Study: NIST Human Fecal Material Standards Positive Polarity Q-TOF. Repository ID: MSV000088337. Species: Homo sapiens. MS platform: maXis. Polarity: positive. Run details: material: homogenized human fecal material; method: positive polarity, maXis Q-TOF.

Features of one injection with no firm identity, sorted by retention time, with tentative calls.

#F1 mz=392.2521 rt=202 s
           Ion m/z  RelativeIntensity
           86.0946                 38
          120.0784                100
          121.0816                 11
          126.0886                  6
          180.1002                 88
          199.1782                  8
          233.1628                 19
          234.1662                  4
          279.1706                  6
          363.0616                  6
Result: By mass alone: 86.0946 C5H12N+. Tentative formulas, best first: C21H34N3O4+, score 0.42. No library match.

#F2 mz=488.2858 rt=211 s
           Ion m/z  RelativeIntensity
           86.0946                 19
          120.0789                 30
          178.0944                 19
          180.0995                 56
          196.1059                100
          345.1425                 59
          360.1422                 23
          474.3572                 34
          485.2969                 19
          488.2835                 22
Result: By mass alone: 86.0946 C5H12N+. No formula scored well. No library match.

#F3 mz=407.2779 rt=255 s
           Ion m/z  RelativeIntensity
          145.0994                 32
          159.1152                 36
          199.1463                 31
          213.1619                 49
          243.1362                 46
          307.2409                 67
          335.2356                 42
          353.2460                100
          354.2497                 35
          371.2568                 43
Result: [M+H]+ of C24H38O5, probably 3-alpha-7-beta-12-keto, CC(CCC(=O)O)C1CCC2C3C(O)CC4CC(O)CCC4(C)C3CC(=O)C12C.

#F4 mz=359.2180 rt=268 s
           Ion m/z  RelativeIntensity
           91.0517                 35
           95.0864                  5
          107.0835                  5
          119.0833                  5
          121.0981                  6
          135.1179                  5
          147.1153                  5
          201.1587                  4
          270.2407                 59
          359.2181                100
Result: By mass alone: 147.1153 C11H15+. No formula scored well. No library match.

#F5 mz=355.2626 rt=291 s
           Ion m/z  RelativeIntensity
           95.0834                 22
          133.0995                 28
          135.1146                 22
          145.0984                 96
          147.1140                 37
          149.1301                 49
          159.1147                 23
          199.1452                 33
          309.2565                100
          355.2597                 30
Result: The ion is C24H35O2+. Confidence 1.00.
Peak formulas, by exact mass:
  355.2597 = C24H35O2+ precursor
  199.1452 = C15H19+
  159.1147 = C12H15+
  149.1301 = C11H17+
  147.1140 = C11H15+
  145.0984 = C11H13+
  135.1146 = C10H15+
  133.0995 = C10H13+
  95.0834 = C7H11+

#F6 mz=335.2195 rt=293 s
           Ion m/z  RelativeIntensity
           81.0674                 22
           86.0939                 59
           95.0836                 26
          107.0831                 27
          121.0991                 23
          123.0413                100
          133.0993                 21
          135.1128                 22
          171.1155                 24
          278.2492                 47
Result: Likely formula C20H30O4 ([M+H]+, ion C20H31O4+).

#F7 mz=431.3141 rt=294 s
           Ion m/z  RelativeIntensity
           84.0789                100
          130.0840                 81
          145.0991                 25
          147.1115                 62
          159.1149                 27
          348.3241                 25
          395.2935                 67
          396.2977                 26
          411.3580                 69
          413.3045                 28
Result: By mass alone: 159.1149 C12H15+, 145.0991 C11H13+, 84.0789 C5H10N+. No formula scored well. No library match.

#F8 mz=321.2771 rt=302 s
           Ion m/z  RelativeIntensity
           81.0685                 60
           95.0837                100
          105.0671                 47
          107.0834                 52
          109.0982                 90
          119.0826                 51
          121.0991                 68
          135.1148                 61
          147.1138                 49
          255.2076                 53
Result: A weak lead: FA 21:3, C21H36O2, [M+H]+. Confidence 0.54.
Peak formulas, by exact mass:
  255.2076 = C19H27+
  135.1148 = C10H15+
  121.0991 = C9H13+
  107.0834 = C8H11+
  95.0837 = C7H11+
  81.0685 = C6H9+

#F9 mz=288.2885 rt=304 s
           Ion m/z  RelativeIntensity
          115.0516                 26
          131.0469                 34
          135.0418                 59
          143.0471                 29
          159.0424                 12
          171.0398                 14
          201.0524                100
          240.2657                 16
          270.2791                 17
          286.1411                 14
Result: No formula scored well. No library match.

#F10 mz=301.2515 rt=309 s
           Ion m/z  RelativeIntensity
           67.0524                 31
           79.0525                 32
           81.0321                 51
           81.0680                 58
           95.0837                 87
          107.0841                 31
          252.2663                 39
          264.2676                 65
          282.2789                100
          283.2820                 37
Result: The ion is C21H33O+. A better scan would help confirm this. Confidence 0.97.
Peak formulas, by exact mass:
  107.0841 = C8H11+
  95.0837 = C7H11+
  81.0680 = C6H9+
  81.0321 = C5H5O+
  79.0525 = C6H7+
  67.0524 = C5H7+

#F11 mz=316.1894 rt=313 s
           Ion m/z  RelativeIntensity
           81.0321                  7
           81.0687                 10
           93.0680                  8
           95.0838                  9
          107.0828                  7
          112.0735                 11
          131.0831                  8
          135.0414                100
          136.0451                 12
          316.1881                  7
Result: [M+H]+ of C19H25NO3; best candidate, uncertain: piperettine, O=C(CCCCC=Cc1ccc2c(c1)OCO2)N1CCCCC1. Confidence 0.51.
Peak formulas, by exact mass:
  316.1881 = C19H26NO3+ precursor
  135.0414 = C8H7O2+
  131.0831 = C10H11+
  112.0735 = C6H10NO+
  95.0838 = C7H11+
  93.0680 = C7H9+
  81.0687 = C6H9+
  81.0321 = C5H5O+
Chance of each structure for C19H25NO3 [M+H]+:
  piperettine, O=C(CCCCC=Cc1ccc2c(c1)OCO2)N1CCCCC1 (51%)
  none of these (49%)

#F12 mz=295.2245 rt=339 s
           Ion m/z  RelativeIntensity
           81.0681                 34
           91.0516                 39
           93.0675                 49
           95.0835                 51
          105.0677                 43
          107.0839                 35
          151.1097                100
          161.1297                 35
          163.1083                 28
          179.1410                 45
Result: Likely formula C18H30O3 ([M+H]+, ion C18H31O3+). Confidence 0.81.
Peak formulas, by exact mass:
  179.1410 = C12H19O+
  161.1297 = C12H17+
  151.1097 = C10H15O+
  107.0839 = C8H11+
  105.0677 = C8H9+
  95.0835 = C7H11+
  81.0681 = C6H9+

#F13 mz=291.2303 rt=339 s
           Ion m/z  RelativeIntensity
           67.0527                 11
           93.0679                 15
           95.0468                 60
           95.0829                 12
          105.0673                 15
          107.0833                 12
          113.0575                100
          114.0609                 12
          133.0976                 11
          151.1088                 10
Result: By mass alone: 67.0527 C5H7+. No formula scored well. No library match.

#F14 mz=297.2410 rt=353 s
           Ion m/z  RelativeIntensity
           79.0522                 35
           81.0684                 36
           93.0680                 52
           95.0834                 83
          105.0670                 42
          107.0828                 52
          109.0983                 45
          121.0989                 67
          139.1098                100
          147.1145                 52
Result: A weak lead: FA 18:2;O, C18H32O3, [M+H]+. Confidence 0.53.
Peak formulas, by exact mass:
  147.1145 = C11H15+
  139.1098 = C9H15O+
  121.0989 = C9H13+
  95.0834 = C7H11+
  93.0680 = C7H9+
  81.0684 = C6H9+

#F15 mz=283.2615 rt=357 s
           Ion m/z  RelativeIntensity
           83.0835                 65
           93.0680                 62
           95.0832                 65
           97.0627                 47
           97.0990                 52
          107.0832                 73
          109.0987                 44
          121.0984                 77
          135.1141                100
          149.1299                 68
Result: Likely formula C18H34O2 ([M+H]+, ion C18H35O2+). Confidence 0.86.
Peak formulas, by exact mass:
  149.1299 = C11H17+
  107.0832 = C8H11+
  97.0990 = C7H13+
  97.0627 = C6H9O+
  93.0680 = C7H9+
  83.0835 = C6H11+

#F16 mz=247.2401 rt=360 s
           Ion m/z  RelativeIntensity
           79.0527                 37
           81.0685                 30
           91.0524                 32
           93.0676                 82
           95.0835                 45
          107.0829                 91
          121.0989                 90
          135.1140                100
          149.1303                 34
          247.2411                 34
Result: The ion is C18H31+.

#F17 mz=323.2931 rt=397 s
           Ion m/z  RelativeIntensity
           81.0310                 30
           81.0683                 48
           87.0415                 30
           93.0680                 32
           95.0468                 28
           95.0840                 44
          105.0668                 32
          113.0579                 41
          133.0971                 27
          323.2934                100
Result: Tentative formulas, best first: C21H39O2+, score 0.81. The first would be C21H38O2 as [M+H]+. Under C21H39O2+: fragment formulas: 113.0579 C6H9O2+, 95.0840 C7H11+, 93.0680 C7H9+, 81.0683 C6H9+. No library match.

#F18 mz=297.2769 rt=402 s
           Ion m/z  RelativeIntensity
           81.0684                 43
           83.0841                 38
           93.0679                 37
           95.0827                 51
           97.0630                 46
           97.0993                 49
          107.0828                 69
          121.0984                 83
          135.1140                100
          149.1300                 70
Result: The ion is C19H37O2+. Some main peaks are unassigned, so the spectrum may be mixed.
